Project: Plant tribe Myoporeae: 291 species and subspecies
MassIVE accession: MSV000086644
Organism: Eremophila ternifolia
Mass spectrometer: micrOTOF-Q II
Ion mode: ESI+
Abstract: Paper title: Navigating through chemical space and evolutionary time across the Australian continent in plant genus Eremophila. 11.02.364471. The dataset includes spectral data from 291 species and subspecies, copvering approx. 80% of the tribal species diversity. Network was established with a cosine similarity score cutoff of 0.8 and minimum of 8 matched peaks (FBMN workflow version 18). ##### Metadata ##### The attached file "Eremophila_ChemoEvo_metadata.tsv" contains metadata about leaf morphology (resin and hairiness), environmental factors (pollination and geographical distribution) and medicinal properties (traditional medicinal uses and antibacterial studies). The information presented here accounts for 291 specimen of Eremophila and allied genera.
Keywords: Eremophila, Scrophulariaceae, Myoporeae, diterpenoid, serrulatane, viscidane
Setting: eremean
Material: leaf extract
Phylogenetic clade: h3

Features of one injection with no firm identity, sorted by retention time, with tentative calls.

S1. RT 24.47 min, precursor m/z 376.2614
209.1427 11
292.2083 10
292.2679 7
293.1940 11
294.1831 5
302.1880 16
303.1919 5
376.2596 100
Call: Tentative composition C21H34N3O3+. This scan alone may not settle the call.

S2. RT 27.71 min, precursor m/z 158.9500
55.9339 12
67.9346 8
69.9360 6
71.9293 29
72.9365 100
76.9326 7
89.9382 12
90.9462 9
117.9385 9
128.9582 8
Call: Likely inorganic or metal-containing ion.

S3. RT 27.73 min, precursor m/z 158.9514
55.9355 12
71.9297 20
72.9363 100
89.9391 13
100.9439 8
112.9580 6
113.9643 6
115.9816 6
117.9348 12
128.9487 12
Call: Likely inorganic or metal-containing ion.

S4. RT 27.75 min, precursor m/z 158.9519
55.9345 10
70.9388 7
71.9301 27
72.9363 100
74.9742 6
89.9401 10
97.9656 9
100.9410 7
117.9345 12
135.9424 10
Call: Likely inorganic or metal-containing ion.

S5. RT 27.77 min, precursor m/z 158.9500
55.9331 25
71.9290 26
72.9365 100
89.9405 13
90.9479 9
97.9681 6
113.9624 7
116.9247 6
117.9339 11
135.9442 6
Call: Likely inorganic or metal-containing ion.

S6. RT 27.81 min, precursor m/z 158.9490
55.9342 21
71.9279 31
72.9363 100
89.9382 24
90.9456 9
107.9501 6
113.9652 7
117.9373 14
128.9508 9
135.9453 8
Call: Likely inorganic or metal-containing ion.

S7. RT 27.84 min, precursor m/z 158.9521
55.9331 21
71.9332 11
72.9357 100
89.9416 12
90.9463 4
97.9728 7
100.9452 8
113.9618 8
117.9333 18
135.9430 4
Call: Likely inorganic or metal-containing ion.

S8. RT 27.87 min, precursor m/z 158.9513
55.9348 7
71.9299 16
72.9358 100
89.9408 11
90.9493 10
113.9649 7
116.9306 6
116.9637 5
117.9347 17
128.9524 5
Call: Likely inorganic or metal-containing ion.

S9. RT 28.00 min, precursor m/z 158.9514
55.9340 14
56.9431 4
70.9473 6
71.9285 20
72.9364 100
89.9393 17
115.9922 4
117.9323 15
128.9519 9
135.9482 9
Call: Likely inorganic or metal-containing ion.
